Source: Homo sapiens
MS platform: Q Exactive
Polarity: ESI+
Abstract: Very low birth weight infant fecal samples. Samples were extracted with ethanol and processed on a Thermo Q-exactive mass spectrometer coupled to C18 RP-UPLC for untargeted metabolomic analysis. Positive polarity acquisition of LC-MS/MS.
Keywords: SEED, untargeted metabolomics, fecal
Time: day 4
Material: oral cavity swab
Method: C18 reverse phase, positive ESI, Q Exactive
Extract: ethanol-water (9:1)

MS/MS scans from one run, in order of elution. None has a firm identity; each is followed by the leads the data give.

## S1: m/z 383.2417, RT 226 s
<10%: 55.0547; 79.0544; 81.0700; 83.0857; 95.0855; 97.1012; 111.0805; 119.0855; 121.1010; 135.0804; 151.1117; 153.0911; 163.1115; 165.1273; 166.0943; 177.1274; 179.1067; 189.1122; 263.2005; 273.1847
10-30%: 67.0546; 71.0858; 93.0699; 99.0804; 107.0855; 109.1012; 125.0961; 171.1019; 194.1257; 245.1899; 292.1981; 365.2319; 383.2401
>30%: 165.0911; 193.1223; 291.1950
Ion C21H35O6+, likely [M+H]+ of C21H34O6; structure open. A better scan would help confirm this.
Annotated peaks: 55.0547 = C4H7+; 67.0546 = C5H7+; 71.0858 = C5H11+; 79.0544 = C6H7+; 81.0700 = C6H9+; 83.0857 = C6H11+; 93.0699 = C7H9+; 95.0855 = C7H11+; 97.1012 = C7H13+; 99.0804 = C6H11O+; 107.0855 = C8H11+; 109.1012 = C8H13+; 135.0804 = C9H11O+; 151.1117 = C10H15O+; 153.0911 = C9H13O2+; 163.1115 = C11H15O+; 165.0911 = C10H13O2+; 171.1019 = C9H15O3+; 177.1274 = C12H17O+; 179.1067 = C11H15O2+; 193.1223 = C12H17O2+; 245.1899 = C17H25O+; 263.2005 = C17H27O2+; 273.1847 = C18H25O2+; 291.1950 = C18H27O3+ (loss of C3H8O3); 365.2319 = C21H33O5+ (loss of H2O); 383.2401 = precursor

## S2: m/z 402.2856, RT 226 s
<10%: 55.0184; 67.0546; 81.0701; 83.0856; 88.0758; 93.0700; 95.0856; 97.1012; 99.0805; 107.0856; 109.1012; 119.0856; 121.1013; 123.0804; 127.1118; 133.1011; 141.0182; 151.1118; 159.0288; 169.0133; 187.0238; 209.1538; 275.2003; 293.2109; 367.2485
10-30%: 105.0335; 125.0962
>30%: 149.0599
Ion C21H40NO6+, likely [M+NH4]+ of C21H36O6; structure open.
Annotated peaks: 81.0701 = C6H9+; 93.0700 = C7H9+; 95.0856 = C7H11+; 97.1012 = C7H13+; 105.0335 = C7H5O+; 107.0856 = C8H11+; 109.1012 = C8H13+; 141.0182 = C6H5O4+; 149.0599 = C9H9O2+; 151.1118 = C10H15O+; 187.0238 = C7H7O6+; 209.1538 = C13H21O2+; 293.2109 = C18H29O3+; 367.2485 = C21H35O5+ (loss of H2O + NH3)

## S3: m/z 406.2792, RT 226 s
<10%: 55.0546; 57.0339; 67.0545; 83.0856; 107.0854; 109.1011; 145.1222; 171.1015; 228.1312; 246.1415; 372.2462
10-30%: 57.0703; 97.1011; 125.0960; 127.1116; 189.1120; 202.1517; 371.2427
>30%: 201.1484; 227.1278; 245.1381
Best ion formula, uncertain: C20H40NO7+.
Annotated peaks: 57.0339 = C3H5O+; 57.0703 = C4H9+; 67.0545 = C5H7+; 83.0856 = C6H11+; 97.1011 = C7H13+; 107.0854 = C8H11+; 109.1011 = C8H13+; 127.1116 = C8H15O+; 145.1222 = C8H17O2+; 171.1015 = C9H15O3+; 189.1120 = C9H17O4+; 201.1484 = C11H21O3+; 245.1381 = C12H21O5+; 371.2427 = C20H35O6+ (loss of H2O + NH3)

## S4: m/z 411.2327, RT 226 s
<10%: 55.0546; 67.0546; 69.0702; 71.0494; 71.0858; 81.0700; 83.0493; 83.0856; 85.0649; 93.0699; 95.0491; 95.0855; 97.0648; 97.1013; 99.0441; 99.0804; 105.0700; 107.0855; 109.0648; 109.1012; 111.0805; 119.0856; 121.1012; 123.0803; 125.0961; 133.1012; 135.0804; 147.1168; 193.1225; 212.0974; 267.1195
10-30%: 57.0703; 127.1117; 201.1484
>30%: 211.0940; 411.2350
Best ion formula, uncertain: C20H36NaO7+.
Annotated peaks: 55.0546 = C4H7+; 57.0703 = C4H9+; 67.0546 = C5H7+; 69.0702 = C5H9+; 71.0494 = C4H7O+; 71.0858 = C5H11+; 81.0700 = C6H9+; 83.0493 = C5H7O+; 83.0856 = C6H11+; 85.0649 = C5H9O+; 93.0699 = C7H9+; 95.0491 = C6H7O+; 95.0855 = C7H11+; 97.0648 = C6H9O+; 97.1013 = C7H13+; 99.0441 = C5H7O2+; 99.0804 = C6H11O+; 105.0700 = C8H9+; 107.0855 = C8H11+; 109.0648 = C7H9O+; 109.1012 = C8H13+; 111.0805 = C7H11O+; 119.0856 = C9H11+; 127.1117 = C8H15O+; 133.1012 = C10H13+; 135.0804 = C9H11O+; 147.1168 = C11H15+; 193.1225 = C12H17O2+; 201.1484 = C11H21O3+; 211.0940 = C9H16NaO4+; 267.1195 = C12H20NaO5+; 411.2350 = precursor

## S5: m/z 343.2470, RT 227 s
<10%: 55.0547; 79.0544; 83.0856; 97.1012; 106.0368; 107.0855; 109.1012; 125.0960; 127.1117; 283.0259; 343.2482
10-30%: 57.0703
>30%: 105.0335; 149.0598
Ion formula C19H35O5+; adduct and structure open. A better scan would help confirm this.
Annotated peaks: 55.0547 = C4H7+; 57.0703 = C4H9+; 97.1012 = C7H13+; 105.0335 = C7H5O+; 127.1117 = C8H15O+; 149.0598 = C9H9O2+; 343.2482 = precursor

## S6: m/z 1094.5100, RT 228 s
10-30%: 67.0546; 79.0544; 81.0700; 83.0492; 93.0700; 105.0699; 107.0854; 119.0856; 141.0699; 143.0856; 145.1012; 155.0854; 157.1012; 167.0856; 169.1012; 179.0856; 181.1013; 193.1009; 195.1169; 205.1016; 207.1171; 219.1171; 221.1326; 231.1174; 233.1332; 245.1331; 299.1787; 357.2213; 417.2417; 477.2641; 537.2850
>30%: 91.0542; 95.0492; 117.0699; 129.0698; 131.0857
By mass alone: 169.1012 C13H13+, 157.1012 C12H13+, 155.0854 C12H11+, 145.1012 C11H13+, 143.0856 C11H11+, 141.0699 C11H9+, 131.0857 C10H11+, 129.0698 C10H9+, 119.0856 C9H11+, 117.0699 C9H9+, 107.0854 C8H11+, 105.0699 C8H9+, 93.0700 C7H9+, 91.0542 C7H7+, 81.0700 C6H9+, 79.0544 C6H7+, 67.0546 C5H7+. Often a marker: 91.0542 (benzyl or tropylium); isomers are possible. Formula: undetermined. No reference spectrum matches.

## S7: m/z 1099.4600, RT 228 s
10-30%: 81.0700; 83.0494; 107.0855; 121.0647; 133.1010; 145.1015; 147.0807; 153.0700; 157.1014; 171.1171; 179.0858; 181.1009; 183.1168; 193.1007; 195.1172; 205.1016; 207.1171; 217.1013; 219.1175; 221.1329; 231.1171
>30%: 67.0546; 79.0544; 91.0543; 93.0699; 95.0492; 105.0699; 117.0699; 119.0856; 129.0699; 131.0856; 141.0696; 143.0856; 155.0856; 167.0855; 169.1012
By mass alone: 171.1171 C13H15+, 169.1012 C13H13+, 157.1014 C12H13+, 155.0856 C12H11+, 145.1015 C11H13+, 143.0856 C11H11+, 141.0696 C11H9+, 133.1010 C10H13+, 131.0856 C10H11+, 129.0699 C10H9+, 119.0856 C9H11+, 117.0699 C9H9+, 107.0855 C8H11+, 105.0699 C8H9+, 93.0699 C7H9+, 91.0543 C7H7+, 81.0700 C6H9+, 79.0544 C6H7+, 67.0546 C5H7+. Often a marker: 91.0543 (benzyl or tropylium); isomers are possible. Formula: undetermined. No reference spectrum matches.

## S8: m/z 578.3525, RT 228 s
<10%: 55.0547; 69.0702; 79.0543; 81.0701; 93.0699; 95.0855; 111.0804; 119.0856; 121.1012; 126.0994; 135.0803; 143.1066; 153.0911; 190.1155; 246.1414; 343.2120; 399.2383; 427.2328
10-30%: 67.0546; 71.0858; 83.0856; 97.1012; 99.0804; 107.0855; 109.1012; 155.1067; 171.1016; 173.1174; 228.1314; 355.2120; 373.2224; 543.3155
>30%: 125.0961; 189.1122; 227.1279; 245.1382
Best ion formula, uncertain: C28H52NO11+.
Annotated peaks: 55.0547 = C4H7+; 67.0546 = C5H7+; 69.0702 = C5H9+; 71.0858 = C5H11+; 79.0543 = C6H7+; 81.0701 = C6H9+; 83.0856 = C6H11+; 93.0699 = C7H9+; 95.0855 = C7H11+; 97.1012 = C7H13+; 99.0804 = C6H11O+; 107.0855 = C8H11+; 109.1012 = C8H13+; 111.0804 = C7H11O+; 119.0856 = C9H11+; 135.0803 = C9H11O+; 143.1066 = C8H15O2+; 153.0911 = C9H13O2+; 155.1067 = C9H15O2+; 171.1016 = C9H15O3+; 173.1174 = C9H17O3+; 189.1122 = C9H17O4+; 227.1279 = C12H19O4+; 245.1382 = C12H21O5+; 343.2120 = C18H31O6+; 355.2120 = C19H31O6+; 373.2224 = C19H33O7+; 399.2383 = C21H35O7+; 543.3155 = C28H47O10+ (loss of H2O + NH3)

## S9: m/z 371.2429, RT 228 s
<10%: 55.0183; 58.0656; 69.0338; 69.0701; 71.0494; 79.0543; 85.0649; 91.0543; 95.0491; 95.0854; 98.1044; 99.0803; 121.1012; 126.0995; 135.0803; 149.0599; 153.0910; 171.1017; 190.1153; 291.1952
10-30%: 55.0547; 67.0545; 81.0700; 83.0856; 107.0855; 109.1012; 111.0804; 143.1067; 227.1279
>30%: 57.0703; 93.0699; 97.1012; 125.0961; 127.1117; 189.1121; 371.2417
Best ion formula, uncertain: C20H35O6+.
Annotated peaks: 55.0183 = C3H3O+; 55.0547 = C4H7+; 57.0703 = C4H9+; 67.0545 = C5H7+; 69.0338 = C4H5O+; 69.0701 = C5H9+; 71.0494 = C4H7O+; 79.0543 = C6H7+; 81.0700 = C6H9+; 83.0856 = C6H11+; 85.0649 = C5H9O+; 91.0543 = C7H7+; 93.0699 = C7H9+; 95.0491 = C6H7O+; 95.0854 = C7H11+; 97.1012 = C7H13+; 99.0803 = C6H11O+; 107.0855 = C8H11+; 109.1012 = C8H13+; 111.0804 = C7H11O+; 127.1117 = C8H15O+; 135.0803 = C9H11O+; 143.1067 = C8H15O2+; 149.0599 = C9H9O2+; 153.0910 = C9H13O2+; 171.1017 = C9H15O3+; 189.1121 = C9H17O4+; 227.1279 = C12H19O4+; 291.1952 = C18H27O3+ (loss of C2H8O3); 371.2417 = precursor

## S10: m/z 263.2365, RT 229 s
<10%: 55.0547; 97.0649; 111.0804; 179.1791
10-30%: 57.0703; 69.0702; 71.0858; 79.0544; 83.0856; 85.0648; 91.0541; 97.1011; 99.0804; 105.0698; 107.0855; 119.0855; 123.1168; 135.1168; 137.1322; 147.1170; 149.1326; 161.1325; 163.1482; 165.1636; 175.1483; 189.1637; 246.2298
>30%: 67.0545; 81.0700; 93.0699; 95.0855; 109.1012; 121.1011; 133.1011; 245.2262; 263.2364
Ion formula C18H31O+; adduct and structure open. Class: Fatty Acyls.
Annotated peaks: 55.0547 = C4H7+; 57.0703 = C4H9+; 67.0545 = C5H7+; 69.0702 = C5H9+; 71.0858 = C5H11+; 79.0544 = C6H7+; 81.0700 = C6H9+; 83.0856 = C6H11+; 85.0648 = C5H9O+; 91.0541 = C7H7+; 93.0699 = C7H9+; 95.0855 = C7H11+; 97.0649 = C6H9O+; 97.1011 = C7H13+; 99.0804 = C6H11O+; 105.0698 = C8H9+; 107.0855 = C8H11+; 109.1012 = C8H13+; 111.0804 = C7H11O+; 119.0855 = C9H11+; 123.1168 = C9H15+; 133.1011 = C10H13+; 135.1168 = C10H15+; 137.1322 = C10H17+; 147.1170 = C11H15+; 149.1326 = C11H17+; 161.1325 = C12H17+; 163.1482 = C12H19+; 165.1636 = C12H21+ (loss of C6H10O); 175.1483 = C13H19+ (loss of C5H12O); 179.1791 = C13H23+ (loss of C5H8O); 189.1637 = C14H21+ (loss of C4H10O); 245.2262 = C18H29+ (loss of H2O); 263.2364 = precursor

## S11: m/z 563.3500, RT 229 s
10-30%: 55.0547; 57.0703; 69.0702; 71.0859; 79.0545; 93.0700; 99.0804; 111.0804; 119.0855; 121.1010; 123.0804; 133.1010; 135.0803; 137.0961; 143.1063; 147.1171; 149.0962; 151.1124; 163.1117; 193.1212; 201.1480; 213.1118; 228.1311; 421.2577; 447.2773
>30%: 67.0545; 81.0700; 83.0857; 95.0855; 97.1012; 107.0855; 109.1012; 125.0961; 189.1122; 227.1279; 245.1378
Best ion formula, uncertain: C30H52NaO8+. A better scan would help confirm this.
Annotated peaks: 55.0547 = C4H7+; 57.0703 = C4H9+; 67.0545 = C5H7+; 69.0702 = C5H9+; 71.0859 = C5H11+; 79.0545 = C6H7+; 81.0700 = C6H9+; 83.0857 = C6H11+; 93.0700 = C7H9+; 95.0855 = C7H11+; 97.1012 = C7H13+; 99.0804 = C6H11O+; 107.0855 = C8H11+; 109.1012 = C8H13+; 111.0804 = C7H11O+; 119.0855 = C9H11+; 133.1010 = C10H13+; 135.0803 = C9H11O+; 137.0961 = C9H13O+; 143.1063 = C8H15O2+; 147.1171 = C11H15+; 149.0962 = C10H13O+; 151.1124 = C10H15O+; 163.1117 = C11H15O+; 189.1122 = C9H17O4+; 201.1480 = C11H21O3+; 213.1118 = C11H17O4+; 227.1279 = C12H19O4+

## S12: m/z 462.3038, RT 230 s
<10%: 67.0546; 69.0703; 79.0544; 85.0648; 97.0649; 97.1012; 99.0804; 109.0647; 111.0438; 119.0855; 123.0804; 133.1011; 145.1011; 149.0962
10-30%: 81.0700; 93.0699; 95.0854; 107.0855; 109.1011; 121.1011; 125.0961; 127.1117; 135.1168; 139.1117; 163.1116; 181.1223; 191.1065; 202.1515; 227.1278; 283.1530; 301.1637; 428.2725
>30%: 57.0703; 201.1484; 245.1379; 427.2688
Ion C23H44NO8+, likely [M+NH4]+ of C23H40O8; structure open.
Annotated peaks: 57.0703 = C4H9+; 67.0546 = C5H7+; 69.0703 = C5H9+; 79.0544 = C6H7+; 81.0700 = C6H9+; 85.0648 = C5H9O+; 93.0699 = C7H9+; 95.0854 = C7H11+; 97.0649 = C6H9O+; 97.1012 = C7H13+; 99.0804 = C6H11O+; 107.0855 = C8H11+; 109.0647 = C7H9O+; 109.1011 = C8H13+; 111.0438 = C6H7O2+; 119.0855 = C9H11+; 127.1117 = C8H15O+; 133.1011 = C10H13+; 135.1168 = C10H15+; 139.1117 = C9H15O+; 145.1011 = C11H13+; 149.0962 = C10H13O+; 163.1116 = C11H15O+; 181.1223 = C11H17O2+; 191.1065 = C12H15O2+; 201.1484 = C11H21O3+; 227.1278 = C12H19O4+; 245.1379 = C12H21O5+; 301.1637 = C15H25O6+; 427.2688 = C23H39O7+ (loss of H2O + NH3)

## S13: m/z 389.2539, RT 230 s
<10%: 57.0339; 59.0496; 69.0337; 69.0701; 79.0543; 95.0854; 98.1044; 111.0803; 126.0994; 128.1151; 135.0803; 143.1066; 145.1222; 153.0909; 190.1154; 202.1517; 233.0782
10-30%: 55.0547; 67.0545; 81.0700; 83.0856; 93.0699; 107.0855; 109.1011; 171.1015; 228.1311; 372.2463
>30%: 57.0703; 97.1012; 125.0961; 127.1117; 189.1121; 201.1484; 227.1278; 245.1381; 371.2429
Best ion formula, uncertain: C20H37O7+.
Annotated peaks: 55.0547 = C4H7+; 57.0339 = C3H5O+; 57.0703 = C4H9+; 59.0496 = C3H7O+; 67.0545 = C5H7+; 69.0337 = C4H5O+; 69.0701 = C5H9+; 79.0543 = C6H7+; 81.0700 = C6H9+; 83.0856 = C6H11+; 93.0699 = C7H9+; 95.0854 = C7H11+; 97.1012 = C7H13+; 107.0855 = C8H11+; 109.1011 = C8H13+; 111.0803 = C7H11O+; 127.1117 = C8H15O+; 135.0803 = C9H11O+; 143.1066 = C8H15O2+; 145.1222 = C8H17O2+; 153.0909 = C9H13O2+; 171.1015 = C9H15O3+; 189.1121 = C9H17O4+; 201.1484 = C11H21O3+; 227.1278 = C12H19O4+; 245.1381 = C12H21O5+; 371.2429 = C20H35O6+ (loss of H2O)

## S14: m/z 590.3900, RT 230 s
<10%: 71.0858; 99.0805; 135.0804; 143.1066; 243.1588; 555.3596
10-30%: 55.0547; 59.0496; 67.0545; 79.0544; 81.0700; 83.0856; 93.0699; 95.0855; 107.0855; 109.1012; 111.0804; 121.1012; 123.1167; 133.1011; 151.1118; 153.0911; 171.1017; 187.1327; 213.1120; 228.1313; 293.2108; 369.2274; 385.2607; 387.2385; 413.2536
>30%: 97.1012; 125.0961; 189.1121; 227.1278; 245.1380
By mass alone: 133.1011 C10H13+, 123.1167 C9H15+, 109.1012 C8H13+, 107.0855 C8H11+, 97.1012 C7H13+, 95.0855 C7H11+, 93.0699 C7H9+, 83.0856 C6H11+, 81.0700 C6H9+, 79.0544 C6H7+, 71.0858 C5H11+, 67.0545 C5H7+, 59.0496 C3H7O+, 55.0547 C4H7+. Formula candidates: C30H56NO10+ 0.34. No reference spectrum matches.

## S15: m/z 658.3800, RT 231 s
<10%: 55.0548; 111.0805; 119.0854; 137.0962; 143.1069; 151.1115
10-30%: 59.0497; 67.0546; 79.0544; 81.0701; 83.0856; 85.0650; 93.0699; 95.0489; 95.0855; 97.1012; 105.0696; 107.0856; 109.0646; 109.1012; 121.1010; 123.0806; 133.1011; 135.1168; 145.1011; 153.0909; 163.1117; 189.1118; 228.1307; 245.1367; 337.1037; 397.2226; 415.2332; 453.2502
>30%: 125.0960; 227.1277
Ion C33H56NO12+, likely [M+NH4]+ of C33H52O12; structure open.
Annotated peaks: 55.0548 = C4H7+; 59.0497 = C3H7O+; 67.0546 = C5H7+; 79.0544 = C6H7+; 81.0701 = C6H9+; 83.0856 = C6H11+; 85.0650 = C5H9O+; 93.0699 = C7H9+; 95.0489 = C6H7O+; 95.0855 = C7H11+; 97.1012 = C7H13+; 105.0696 = C8H9+; 107.0856 = C8H11+; 109.0646 = C7H9O+; 109.1012 = C8H13+; 111.0805 = C7H11O+; 119.0854 = C9H11+; 133.1011 = C10H13+; 135.1168 = C10H15+; 137.0962 = C9H13O+; 143.1069 = C8H15O2+; 145.1011 = C11H13+; 151.1115 = C10H15O+; 153.0909 = C9H13O2+; 163.1117 = C11H15O+; 189.1118 = C9H17O4+; 227.1277 = C12H19O4+; 245.1367 = C12H21O5+; 397.2226 = C21H33O7+; 415.2332 = C21H35O8+; 453.2502 = C24H37O8+

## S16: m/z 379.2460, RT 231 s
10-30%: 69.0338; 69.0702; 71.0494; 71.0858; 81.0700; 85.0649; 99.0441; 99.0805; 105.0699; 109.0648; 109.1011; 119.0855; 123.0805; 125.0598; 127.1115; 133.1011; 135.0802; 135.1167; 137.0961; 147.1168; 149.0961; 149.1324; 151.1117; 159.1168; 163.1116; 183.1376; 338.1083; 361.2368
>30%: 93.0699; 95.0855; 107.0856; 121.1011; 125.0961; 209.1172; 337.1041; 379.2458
Ion C22H35O5+, likely [M+H]+ of C22H34O5; structure open. A better scan would help confirm this.
Annotated peaks: 69.0338 = C4H5O+; 69.0702 = C5H9+; 71.0494 = C4H7O+; 71.0858 = C5H11+; 81.0700 = C6H9+; 85.0649 = C5H9O+; 93.0699 = C7H9+; 95.0855 = C7H11+; 99.0441 = C5H7O2+; 99.0805 = C6H11O+; 105.0699 = C8H9+; 107.0856 = C8H11+; 109.0648 = C7H9O+; 109.1011 = C8H13+; 119.0855 = C9H11+; 125.0598 = C7H9O2+; 127.1115 = C8H15O+; 133.1011 = C10H13+; 135.0802 = C9H11O+; 135.1167 = C10H15+; 137.0961 = C9H13O+; 147.1168 = C11H15+; 149.0961 = C10H13O+; 149.1324 = C11H17+; 151.1117 = C10H15O+; 159.1168 = C12H15+; 163.1116 = C11H15O+; 183.1376 = C11H19O2+; 209.1172 = C12H17O3+; 361.2368 = C22H33O4+ (loss of H2O); 379.2458 = precursor
